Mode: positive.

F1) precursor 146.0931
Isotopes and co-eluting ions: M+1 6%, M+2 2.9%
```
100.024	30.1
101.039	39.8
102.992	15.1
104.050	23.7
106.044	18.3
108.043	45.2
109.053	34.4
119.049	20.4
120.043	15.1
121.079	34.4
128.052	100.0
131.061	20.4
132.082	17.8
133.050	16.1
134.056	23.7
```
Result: No confident formula. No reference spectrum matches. Retention 50 s. Collision energy 15.

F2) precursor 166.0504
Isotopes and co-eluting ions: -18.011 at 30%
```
103.055	17.9
106.055	3.7
108.045	10.5 = C6H6NO+ (C2H2O2 lost)
109.053	5.2
110.035	7.6
110.039	6.0
110.061	3.4
120.044	4.8 = C7H6NO+ (CH2O2 lost)
120.081	40.3
124.051	100.0
125.054	25.1
139.056	4.6
148.039	44.8 = C8H6NO2+ (H2O lost)
148.044	8.4
149.038	2.9
149.045	12.5
150.031	14.5
150.056	4.4
166.050	10.5 = C8H8NO3+ (precursor)
```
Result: Ion formula probably C8H8NO3+. A better scan would help confirm this. Confidence 0.88. Retention 92 s. Collision energy 15.
Structure candidates for C8H7NO3 [M+H]+, most likely first: 15% 2-Hydroxy-4H-benzo[1,4]oxazin-3-one, O=C1Nc2ccccc2OC1O; 85% none of these

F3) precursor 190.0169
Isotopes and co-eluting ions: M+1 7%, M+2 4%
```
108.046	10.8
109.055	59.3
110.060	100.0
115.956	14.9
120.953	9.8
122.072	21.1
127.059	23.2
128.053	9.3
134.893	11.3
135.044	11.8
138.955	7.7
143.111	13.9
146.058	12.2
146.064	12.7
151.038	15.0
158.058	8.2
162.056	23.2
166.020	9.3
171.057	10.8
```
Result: Ion formula probably C6H8NO4S+. Much of the strong signal is not assigned to this ion. Retention 93 s. Collision energy 15.

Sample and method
Mass spectrometer: Waters SYNAPT G2-S
